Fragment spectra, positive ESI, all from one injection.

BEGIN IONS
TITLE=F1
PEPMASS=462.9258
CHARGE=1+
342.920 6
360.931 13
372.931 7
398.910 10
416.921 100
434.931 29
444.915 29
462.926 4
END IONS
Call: Likely inorganic or metal-containing ion. (p = 0.80). Retention time: 33 s.

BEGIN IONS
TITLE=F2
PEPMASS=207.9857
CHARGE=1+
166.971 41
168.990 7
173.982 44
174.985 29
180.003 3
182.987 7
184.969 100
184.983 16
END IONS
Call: Likely inorganic or metal-containing ion. A better scan would help confirm this. (p = 0.78). Retention time: 32 s.

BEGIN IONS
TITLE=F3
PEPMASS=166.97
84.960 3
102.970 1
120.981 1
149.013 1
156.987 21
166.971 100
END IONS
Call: Likely inorganic or metal-containing ion. (p = 0.80). Retention time: 34 s.

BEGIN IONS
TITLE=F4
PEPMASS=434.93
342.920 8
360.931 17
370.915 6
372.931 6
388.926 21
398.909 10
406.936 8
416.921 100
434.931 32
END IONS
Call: Likely inorganic or metal-containing ion. (p = 0.80). Retention time: 33 s.

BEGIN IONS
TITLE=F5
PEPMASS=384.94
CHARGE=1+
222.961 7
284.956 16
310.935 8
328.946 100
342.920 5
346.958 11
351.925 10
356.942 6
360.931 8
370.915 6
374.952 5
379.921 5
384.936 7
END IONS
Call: Likely inorganic or metal-containing ion. (p = 0.80). Retention time: 33 s.

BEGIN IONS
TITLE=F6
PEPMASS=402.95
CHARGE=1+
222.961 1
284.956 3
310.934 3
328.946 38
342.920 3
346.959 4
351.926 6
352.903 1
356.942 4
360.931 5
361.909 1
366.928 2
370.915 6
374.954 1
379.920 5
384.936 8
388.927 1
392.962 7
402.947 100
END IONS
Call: Likely inorganic or metal-containing ion. (p = 0.80). Retention time: 34 s.

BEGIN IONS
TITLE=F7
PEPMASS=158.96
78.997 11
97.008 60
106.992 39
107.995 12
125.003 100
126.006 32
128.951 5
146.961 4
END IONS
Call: Likely inorganic or metal-containing ion. A better scan would help confirm this. (p = 0.78). Retention time: 31 s.

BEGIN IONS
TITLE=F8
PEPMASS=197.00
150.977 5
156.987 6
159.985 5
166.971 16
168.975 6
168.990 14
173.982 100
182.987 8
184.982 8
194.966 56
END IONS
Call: Likely inorganic or metal-containing ion. (p = 0.80). Retention time: 33 s.

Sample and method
Species named by the depositors: Pseudonitzschia
Acquired on: Q-Exactive
Material: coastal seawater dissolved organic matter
Setting: coastal seawater site
Extract: unfiltered
Data set: Pseudonitzschia Metabolomes
